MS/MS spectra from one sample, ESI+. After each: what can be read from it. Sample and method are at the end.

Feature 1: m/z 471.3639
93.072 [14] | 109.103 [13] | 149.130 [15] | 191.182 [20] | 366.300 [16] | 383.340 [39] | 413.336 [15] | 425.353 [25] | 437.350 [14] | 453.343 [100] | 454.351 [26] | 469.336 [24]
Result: Ion formula probably C29H47N2O3+. This scan alone may not settle the call. RT = 7.8 min

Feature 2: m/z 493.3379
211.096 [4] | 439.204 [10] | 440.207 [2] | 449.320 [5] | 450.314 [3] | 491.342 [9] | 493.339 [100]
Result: Ion formula probably C29H46N2NaO3+. This ion alone may not settle the call. RT = 8.0 min

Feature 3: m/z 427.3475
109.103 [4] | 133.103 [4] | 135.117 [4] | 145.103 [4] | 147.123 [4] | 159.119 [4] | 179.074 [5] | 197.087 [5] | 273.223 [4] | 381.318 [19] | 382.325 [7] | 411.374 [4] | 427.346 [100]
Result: Neutral losses: CH3NO to 382.325. Low-mass fragments fit 109.103 C8H13+. No confident formula. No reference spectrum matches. RT = 7.9 min

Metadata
Sample origin: Homo sapiens
Acquired on: maXis
Preparation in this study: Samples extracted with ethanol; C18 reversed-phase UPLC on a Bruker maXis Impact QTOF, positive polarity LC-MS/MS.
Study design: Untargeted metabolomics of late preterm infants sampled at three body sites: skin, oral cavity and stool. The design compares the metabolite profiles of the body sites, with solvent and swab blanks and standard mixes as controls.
Method: C18 RP-UPLC maXis Impact positive mode
Material: skin swab
Clinical group: healthy late preterm infant
